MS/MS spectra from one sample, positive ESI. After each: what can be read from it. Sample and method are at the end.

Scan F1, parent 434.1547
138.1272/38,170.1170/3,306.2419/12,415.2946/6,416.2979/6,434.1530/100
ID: Small ions: 170.1170 C9H16NO2+, 138.1272 C9H16N+. RT = 295 s

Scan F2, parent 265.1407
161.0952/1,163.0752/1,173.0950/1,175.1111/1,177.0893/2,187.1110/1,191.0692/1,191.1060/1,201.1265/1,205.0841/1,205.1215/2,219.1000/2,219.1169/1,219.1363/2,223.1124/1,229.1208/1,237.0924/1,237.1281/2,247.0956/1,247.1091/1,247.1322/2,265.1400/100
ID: Best ion formula, uncertain: C13H22NaO4+. This scan alone may not settle the call. RT = 296 s

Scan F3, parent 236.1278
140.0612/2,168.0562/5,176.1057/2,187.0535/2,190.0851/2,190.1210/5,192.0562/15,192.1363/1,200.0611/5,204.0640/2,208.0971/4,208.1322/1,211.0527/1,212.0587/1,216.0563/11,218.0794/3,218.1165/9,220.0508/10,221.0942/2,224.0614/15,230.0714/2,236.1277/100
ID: C13H18NO3+; most likely C13H17NO3 as [M+H]+. No structure assigned. RT = 298 s

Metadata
Source given for the study: environmental samples
Instrument: LTQ Orbitrap Elite
Method: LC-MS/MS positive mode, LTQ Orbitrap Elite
Material: seawater or river water
Setting: surf zone
Extract: PPL solid-phase extraction
Latitude and longitude as deposited: 32.63 N, 117.14 W
Title: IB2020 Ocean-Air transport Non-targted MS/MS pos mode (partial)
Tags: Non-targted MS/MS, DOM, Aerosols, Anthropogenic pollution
